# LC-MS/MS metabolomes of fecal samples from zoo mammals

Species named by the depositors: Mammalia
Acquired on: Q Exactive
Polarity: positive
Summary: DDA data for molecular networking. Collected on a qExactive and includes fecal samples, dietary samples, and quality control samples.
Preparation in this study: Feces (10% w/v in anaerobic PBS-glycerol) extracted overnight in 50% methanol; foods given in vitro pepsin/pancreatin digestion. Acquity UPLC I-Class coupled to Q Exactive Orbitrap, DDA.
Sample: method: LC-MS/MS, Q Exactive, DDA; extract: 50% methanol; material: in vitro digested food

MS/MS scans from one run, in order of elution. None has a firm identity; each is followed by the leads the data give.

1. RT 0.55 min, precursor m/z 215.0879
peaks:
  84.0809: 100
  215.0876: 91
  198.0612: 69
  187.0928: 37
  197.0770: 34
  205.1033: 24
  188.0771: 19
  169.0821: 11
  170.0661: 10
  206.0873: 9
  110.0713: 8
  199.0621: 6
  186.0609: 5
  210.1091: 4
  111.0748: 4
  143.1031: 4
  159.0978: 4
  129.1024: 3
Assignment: Losses from the precursor: NH3 to 198.0612, H2O to 197.0770, HCN to 188.0771, CO to 187.0928.

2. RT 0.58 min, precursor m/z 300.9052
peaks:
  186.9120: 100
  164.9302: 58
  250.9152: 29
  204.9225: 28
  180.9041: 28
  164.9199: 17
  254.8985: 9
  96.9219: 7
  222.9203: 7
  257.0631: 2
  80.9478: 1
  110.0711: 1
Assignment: Reads as inorganic or metal-containing ion.

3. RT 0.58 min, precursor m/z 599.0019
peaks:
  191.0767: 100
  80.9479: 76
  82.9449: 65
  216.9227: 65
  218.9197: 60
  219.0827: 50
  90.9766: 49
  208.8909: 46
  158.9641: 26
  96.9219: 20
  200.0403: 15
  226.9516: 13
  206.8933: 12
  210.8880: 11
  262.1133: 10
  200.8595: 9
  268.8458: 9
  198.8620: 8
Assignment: Reads as inorganic or metal-containing ion.

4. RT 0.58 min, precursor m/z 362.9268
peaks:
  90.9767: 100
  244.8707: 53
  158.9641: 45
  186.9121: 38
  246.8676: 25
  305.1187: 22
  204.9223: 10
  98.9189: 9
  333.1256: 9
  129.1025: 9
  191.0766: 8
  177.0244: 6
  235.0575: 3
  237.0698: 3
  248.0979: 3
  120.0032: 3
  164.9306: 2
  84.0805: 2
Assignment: Reads as inorganic or metal-containing ion.

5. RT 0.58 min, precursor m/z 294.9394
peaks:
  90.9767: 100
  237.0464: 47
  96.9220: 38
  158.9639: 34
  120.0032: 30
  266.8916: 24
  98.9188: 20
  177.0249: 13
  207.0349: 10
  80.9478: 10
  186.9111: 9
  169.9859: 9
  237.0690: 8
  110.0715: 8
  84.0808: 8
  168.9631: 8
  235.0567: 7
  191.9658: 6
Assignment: Reads as inorganic or metal-containing ion.

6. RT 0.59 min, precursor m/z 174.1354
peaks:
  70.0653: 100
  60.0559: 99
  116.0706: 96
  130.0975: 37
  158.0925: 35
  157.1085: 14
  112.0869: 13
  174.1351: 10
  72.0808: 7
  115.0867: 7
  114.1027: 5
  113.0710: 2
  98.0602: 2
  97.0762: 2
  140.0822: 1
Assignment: C6H16N5O+; most likely C6H15N5O as [M+H]+. No structure assigned.
Peak assignments: 70.0653 = C4H8N+; 72.0808 = C4H10N+; 112.0869 = C5H10N3+; 114.1027 = C5H12N3+; 115.0867 = C5H11N2O+; 130.0975 = C5H12N3O+; 157.1085 = C6H13N4O+; 174.1351 = precursor
Candidates for C6H15N5O [M+H]+, with the chance of each: 2-amino-5-carbamimidamidopentanimidic acid, N=C(N)NCCCC(N)C(N)=O, p=17%; other, p=83%

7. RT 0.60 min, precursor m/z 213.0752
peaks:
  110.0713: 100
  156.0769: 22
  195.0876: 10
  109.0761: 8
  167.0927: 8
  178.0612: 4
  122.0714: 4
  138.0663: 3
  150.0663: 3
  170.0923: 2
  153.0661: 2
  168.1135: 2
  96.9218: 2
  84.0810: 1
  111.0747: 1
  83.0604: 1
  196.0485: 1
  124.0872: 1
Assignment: Tentatively Arginine, NC(N)=NCCCC(N)C(=O)O or a related isomer (C6H14N4O2, [M+K]+). Class: Carboxylic acids and derivatives. A better scan would help confirm this.
Peak assignments: 109.0761 = C6H9N2+; 110.0713 = C5H8N3+; 156.0769 = C6H10N3O2+
Candidates for C6H14N4O2 [M+K]+, with the chance of each: Arginine, NC(N)=NCCCC(N)C(=O)O, p=27%; other, p=73%

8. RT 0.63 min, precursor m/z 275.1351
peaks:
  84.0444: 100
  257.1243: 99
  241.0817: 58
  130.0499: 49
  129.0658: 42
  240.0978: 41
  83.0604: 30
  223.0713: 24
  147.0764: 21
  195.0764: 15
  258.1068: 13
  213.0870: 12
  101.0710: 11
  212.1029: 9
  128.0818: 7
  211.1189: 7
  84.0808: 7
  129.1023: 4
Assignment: Tentatively H-Gln-Gln-OH, NC(=O)CCC(N)C(=O)NC(CCC(N)=O)C(=O)O or a related isomer (C10H18N4O5, [M+H]+). Class: Carboxylic acids and derivatives.
Peak assignments: 83.0604 = C4H7N2+; 84.0444 = C4H6NO+; 84.0808 = C5H10N+; 101.0710 = C4H9N2O+; 128.0818 = C5H10N3O+; 129.0658 = C5H9N2O2+; 129.1023 = C6H13N2O+; 130.0499 = C5H8NO3+; 147.0764 = C5H11N2O3+; 195.0764 = C9H11N2O3+; 211.1189 = C9H15N4O2+; 212.1029 = C9H14N3O3+; 213.0870 = C9H13N2O4+; 240.0978 = C10H14N3O4+; 257.1243 = C10H17N4O4+
Candidates for C10H18N4O5 [M+H]+, with the chance of each: H-Gln-Gln-OH, NC(=O)CCC(N)C(=O)NC(CCC(N)=O)C(=O)O, p=42%; other, p=58%

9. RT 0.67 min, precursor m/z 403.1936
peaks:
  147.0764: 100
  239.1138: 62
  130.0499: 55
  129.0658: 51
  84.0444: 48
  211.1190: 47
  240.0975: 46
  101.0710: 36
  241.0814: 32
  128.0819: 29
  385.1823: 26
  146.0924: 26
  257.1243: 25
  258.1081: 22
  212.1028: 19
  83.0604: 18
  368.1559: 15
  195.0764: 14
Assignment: Tentatively Gln-Gln-Gln, NC(=O)CCC(N)C(=O)NC(CCC(N)=O)C(=O)NC(CCC(N)=O)C(=O)O or a related isomer (C15H26N6O7, [M+H]+).
Peak assignments: 83.0604 = C4H7N2+; 84.0444 = C4H6NO+; 101.0710 = C4H9N2O+; 128.0819 = C5H10N3O+; 129.0658 = C5H9N2O2+; 130.0499 = C5H8NO3+; 146.0924 = C5H12N3O2+; 147.0764 = C5H11N2O3+; 195.0764 = C9H11N2O3+; 211.1190 = C9H15N4O2+; 212.1028 = C9H14N3O3+; 239.1138 = C10H15N4O3+; 240.0975 = C10H14N3O4+; 241.0814 = C10H13N2O5+; 257.1243 = C10H17N4O4+; 258.1081 = C10H16N3O5+; 368.1559 = C15H22N5O6+; 385.1823 = C15H25N6O6+
Candidates for C15H26N6O7 [M+H]+, with the chance of each: Gln-Gln-Gln, NC(=O)CCC(N)C(=O)NC(CCC(N)=O)C(=O)NC(CCC(N)=O)C(=O)O, p=38%; other, p=62%

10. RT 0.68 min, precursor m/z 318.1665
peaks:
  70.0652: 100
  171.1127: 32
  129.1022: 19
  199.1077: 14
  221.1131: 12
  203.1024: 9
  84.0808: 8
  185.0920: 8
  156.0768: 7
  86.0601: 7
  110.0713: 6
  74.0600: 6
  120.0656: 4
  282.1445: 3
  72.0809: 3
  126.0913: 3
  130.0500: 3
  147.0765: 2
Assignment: Tentatively Pro-Thr-Thr, CC(O)C(NC(=O)C(NC(=O)C1CCCN1)C(C)O)C(=O)O or a related isomer (C13H23N3O6, [M+H]+).
Peak assignments: 70.0652 = C4H8N+; 74.0600 = C3H8NO+; 84.0808 = C5H10N+; 86.0601 = C4H8NO+; 110.0713 = C5H8N3+; 120.0656 = C4H10NO3+; 129.1022 = C6H13N2O+; 156.0768 = C6H10N3O2+; 171.1127 = C8H15N2O2+; 185.0920 = C8H13N2O3+; 199.1077 = C9H15N2O3+; 203.1024 = C8H15N2O4+; 221.1131 = C8H17N2O5+
Candidates for C13H23N3O6 [M+H]+, with the chance of each: Pro-Thr-Thr, CC(O)C(NC(=O)C(NC(=O)C1CCCN1)C(C)O)C(=O)O, p=42%; other, p=58%

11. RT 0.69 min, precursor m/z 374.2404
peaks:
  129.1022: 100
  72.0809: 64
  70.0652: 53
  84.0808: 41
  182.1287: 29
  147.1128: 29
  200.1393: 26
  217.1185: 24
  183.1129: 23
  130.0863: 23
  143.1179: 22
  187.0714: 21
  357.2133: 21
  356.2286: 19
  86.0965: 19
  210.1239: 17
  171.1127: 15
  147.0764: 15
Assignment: Tentatively Gln-Val-Lys, CC(C)C(NC(=O)C(N)CCC(N)=O)C(=O)NC(CCCCN)C(=O)O or a related isomer (C16H31N5O5, [M+H]+). Class: Polypeptides.
Peak assignments: 70.0652 = C4H8N+; 72.0809 = C4H10N+; 84.0808 = C5H10N+; 86.0965 = C5H12N+; 129.1022 = C6H13N2O+; 130.0863 = C6H12NO2+; 143.1179 = C7H15N2O+; 147.0764 = C5H11N2O3+; 147.1128 = C6H15N2O2+; 171.1127 = C8H15N2O2+; 182.1287 = C9H16N3O+; 183.1129 = C9H15N2O2+; 187.0714 = C7H11N2O4+; 200.1393 = C9H18N3O2+; 210.1239 = C10H16N3O2+; 217.1185 = C9H17N2O4+; 356.2286 = C16H30N5O4+; 357.2133 = C16H29N4O5+
Candidates for C16H31N5O5 [M+H]+, with the chance of each: Gln-Val-Lys, CC(C)C(NC(=O)C(N)CCC(N)=O)C(=O)NC(CCCCN)C(=O)O, p=67%; other, p=33%

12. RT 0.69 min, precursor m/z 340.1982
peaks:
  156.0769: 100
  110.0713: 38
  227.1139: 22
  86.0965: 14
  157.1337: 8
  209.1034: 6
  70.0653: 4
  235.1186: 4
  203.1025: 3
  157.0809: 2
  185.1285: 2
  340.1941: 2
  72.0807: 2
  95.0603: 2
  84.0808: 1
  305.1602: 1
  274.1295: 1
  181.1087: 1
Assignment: Tentatively CCC(C)C(NC(=O)C(C)N)C(=O)NC(Cc1cnc[nH]1)C(=O)O or a related isomer (C15H25N5O4, [M+H]+). Class: Polypeptides.
Peak assignments: 70.0653 = C4H8N+; 86.0965 = C5H12N+; 110.0713 = C5H8N3+; 156.0769 = C6H10N3O2+; 157.1337 = C8H17N2O+; 209.1034 = C9H13N4O2+; 227.1139 = C9H15N4O3+; 340.1941 = precursor
Candidates for C15H25N5O4 [M+H]+, with the chance of each: CCC(C)C(NC(=O)C(C)N)C(=O)NC(Cc1cnc[nH]1)C(=O)O, p=27%; CC(C)CC(NC(=O)C(C)N)C(=O)NC(Cc1cnc[nH]1)C(=O)O, p=5%; other, p=68%

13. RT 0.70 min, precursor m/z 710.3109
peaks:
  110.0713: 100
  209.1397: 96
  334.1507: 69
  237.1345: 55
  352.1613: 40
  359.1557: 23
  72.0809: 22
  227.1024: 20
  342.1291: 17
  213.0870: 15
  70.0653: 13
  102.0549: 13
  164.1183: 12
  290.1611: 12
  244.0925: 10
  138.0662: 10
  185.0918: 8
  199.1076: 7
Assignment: Tentative formulas, best first: C28H48N5O16+ (100% of fragment height). By mass alone: 164.1183 C9H14N3+, 138.0662 C6H8N3O+, 110.0713 C5H8N3+, 102.0549 C4H8NO2+, 72.0809 C4H10N+, 70.0653 C4H8N+. Commonly read as 110.0713 (histidine immonium), though other structures fit.

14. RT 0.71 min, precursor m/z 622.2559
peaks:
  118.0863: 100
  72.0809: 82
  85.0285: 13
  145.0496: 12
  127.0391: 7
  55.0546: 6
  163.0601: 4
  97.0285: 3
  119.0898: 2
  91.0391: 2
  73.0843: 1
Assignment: Tentative formulas, best first: C23H44NO18+ (93% of fragment height); C34H41NO8P+ (93% of fragment height). Under C23H44NO18+: assigned ions: 145.0496 C6H9O4+, 127.0391 C6H7O3+, 118.0863 C5H12NO2+, 85.0285 C4H5O2+, 72.0809 C4H10N+, 55.0546 C4H7+.

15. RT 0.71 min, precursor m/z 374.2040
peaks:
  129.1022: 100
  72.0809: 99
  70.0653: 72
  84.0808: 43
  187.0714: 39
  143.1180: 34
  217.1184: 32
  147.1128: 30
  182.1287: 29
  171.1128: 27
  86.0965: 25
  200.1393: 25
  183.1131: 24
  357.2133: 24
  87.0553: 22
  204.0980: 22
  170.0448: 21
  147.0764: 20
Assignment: By mass alone: 171.1128 C8H15N2O2+, 170.0448 C7H8NO4+, 147.1128 C6H15N2O2+, 147.0764 C5H11N2O3+, 143.1180 C7H15N2O+, 129.1022 C6H13N2O+, 87.0553 C3H7N2O+, 86.0965 C5H12N+, 84.0808 C5H10N+, 72.0809 C4H10N+, 70.0653 C4H8N+. Commonly read as 86.0965 (leucine or isoleucine immonium), 84.0808 (lysine or pipecolate immonium), 70.0653 (proline immonium), though other structures fit.
